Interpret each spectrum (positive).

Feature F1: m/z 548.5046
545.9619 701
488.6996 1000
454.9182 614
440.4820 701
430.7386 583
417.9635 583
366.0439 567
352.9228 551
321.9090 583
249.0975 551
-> Reads as inorganic or metal-containing ion. RT 759 s.

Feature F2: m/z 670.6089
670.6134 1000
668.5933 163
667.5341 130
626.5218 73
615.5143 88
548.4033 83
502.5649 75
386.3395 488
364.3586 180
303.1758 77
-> Tentative composition C42H81NNaO3+. This ion alone may not settle the call. RT 702 s.

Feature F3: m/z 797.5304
797.5284 160 (precursor)
626.5163 137
625.5174 205
604.5400 275
603.5258 303
320.8642 106
286.9970 103
226.9518 170
198.9707 105
195.0026 1000 (C3H9NaO6P+)
-> Likely formula C42H79O10P ([M+Na]+, ion C42H79NaO10P+). Likely class: Glycerophospholipids. RT 728 s.

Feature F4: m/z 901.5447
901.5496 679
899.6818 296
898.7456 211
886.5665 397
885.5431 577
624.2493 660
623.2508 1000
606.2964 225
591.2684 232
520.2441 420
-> Tentative composition C55H73N4O7+. RT 703 s.

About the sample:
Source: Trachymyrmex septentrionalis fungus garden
Acquired on: maXis
Extract: dichloromethane/methanol
Material: fungus garden
Method: C18 reversed phase, ESI, maXis Q-TOF
Study: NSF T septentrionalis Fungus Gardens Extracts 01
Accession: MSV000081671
